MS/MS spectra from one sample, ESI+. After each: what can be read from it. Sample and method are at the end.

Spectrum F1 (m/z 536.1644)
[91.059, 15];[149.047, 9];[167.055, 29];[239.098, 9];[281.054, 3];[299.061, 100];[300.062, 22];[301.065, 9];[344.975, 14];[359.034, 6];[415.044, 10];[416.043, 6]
Likely siloxane background ion. Confidence 0.95. Elutes at 6.3 min.

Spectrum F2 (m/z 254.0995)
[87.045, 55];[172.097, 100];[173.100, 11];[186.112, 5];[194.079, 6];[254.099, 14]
[M+Na]+ of C10H17NO5; best candidate, uncertain: 2-[acetyl(2-acetyloxyethyl)amino]ethyl acetate, CC(=O)OCCN(CCOC(C)=O)C(C)=O. Likely class: Carboxylic acids and derivatives. Confidence 0.65. Elutes at 6.3 min.
Candidates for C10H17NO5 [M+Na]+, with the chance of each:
- 2-[acetyl(2-acetyloxyethyl)amino]ethyl acetate, CC(=O)OCCN(CCOC(C)=O)C(C)=O, p=0.65
- not listed, p=0.35
Assigned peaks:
- 87.045 C4H7O2+ (C6H10NNaO3 lost)
- 172.097 C8H14NO3+ (C2H3NaO2 lost)
- 186.112 C9H16NO3+ (CHNaO2 lost)
- 194.079 C8H13NNaO3+ (C2H4O2 lost)
- 254.099 precursor

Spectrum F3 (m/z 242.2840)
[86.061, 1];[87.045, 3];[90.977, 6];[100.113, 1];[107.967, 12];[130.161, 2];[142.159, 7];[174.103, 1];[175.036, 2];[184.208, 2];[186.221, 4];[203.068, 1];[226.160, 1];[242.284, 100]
The ion is C16H36N+. Elutes at 6.5 min.

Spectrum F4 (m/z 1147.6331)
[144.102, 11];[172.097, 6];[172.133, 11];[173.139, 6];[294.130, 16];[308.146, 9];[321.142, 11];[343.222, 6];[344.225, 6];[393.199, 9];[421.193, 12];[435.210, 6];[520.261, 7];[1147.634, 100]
Likely formula C55H92N6O18 ([M+Na]+, ion C55H92N6NaO18+). Likely class: Peptidomimetics. Confidence 0.84. Elutes at 6.6 min.
Assigned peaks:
- 144.102 C7H14NO2+
- 172.097 C8H14NO3+
- 172.133 C9H18NO2+
- 173.139 C7H17N4O+
- 344.225 C24H28N2+•
- 1147.634 precursor

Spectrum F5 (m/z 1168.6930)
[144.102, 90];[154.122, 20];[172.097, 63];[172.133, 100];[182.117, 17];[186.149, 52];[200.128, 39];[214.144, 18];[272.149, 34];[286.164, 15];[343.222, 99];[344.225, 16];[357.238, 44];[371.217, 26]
By mass alone: 172.097 C8H14NO3+, 154.122 C9H16NO+, 144.102 C7H14NO2+. Elutes at 6.5 min.

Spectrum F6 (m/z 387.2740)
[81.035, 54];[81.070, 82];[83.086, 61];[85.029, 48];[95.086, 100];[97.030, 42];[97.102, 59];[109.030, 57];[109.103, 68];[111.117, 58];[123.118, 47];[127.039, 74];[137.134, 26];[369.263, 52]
Mass differences fit H2O to 369.263. By mass alone: 127.039 C6H7O3+, 111.117 C8H15+, 97.102 C7H13+, 95.086 C7H11+, 85.029 C4H5O2+, 83.086 C6H11+, 81.070 C6H9+. Elutes at 6.3 min.

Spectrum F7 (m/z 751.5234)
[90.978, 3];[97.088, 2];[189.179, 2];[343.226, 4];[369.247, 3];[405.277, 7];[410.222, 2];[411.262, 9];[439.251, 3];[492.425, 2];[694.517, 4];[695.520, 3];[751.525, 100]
Ranked ion formulas (unconfirmed): C38H76N2O10P+ (79% of fragment height). Elutes at 6.4 min.

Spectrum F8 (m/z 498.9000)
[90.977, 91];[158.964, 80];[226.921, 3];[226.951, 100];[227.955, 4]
Likely salt cluster ion: C7H3O10F6Na6+. Confidence 0.96. Elutes at 6.5 min.

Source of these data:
Organism: Rothia sp.
Mass spectrometer: Q-Exactive
Preparation in this study: Methanol extracts of Rothia isolates analysed by non-targeted LC-MS/MS on a Q-Exactive.
Strain: isolate 4
Extract: methanol
Project: Rothia Isolates
